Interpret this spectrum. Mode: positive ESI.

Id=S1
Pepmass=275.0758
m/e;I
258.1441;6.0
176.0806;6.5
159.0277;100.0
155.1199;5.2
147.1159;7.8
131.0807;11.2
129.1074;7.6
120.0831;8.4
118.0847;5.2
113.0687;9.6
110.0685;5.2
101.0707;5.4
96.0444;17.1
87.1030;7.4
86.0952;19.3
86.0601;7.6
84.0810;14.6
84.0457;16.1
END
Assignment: By mass alone: 101.0707 C4H9N2O+, 96.0444 C5H6NO+, 86.0601 C4H8NO+, 84.0810 C5H10N+. Retention time: 24 s.

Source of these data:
Source: Mus musculus
MS platform: maXis
Study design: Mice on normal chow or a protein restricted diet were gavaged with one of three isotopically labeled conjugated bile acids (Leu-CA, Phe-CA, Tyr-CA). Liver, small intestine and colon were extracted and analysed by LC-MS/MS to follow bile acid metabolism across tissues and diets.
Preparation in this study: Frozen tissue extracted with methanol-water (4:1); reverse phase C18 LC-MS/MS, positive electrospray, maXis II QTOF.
Latitude and longitude as deposited: 32.88 N, 117.23 W
Material: colon
Sex: female
Extract: methanol-water (4:1)
Treatment: gavage of labeled Leu-CA
Method: C18 reverse phase, ESI positive, maXis II
Medium: protein restricted
Project: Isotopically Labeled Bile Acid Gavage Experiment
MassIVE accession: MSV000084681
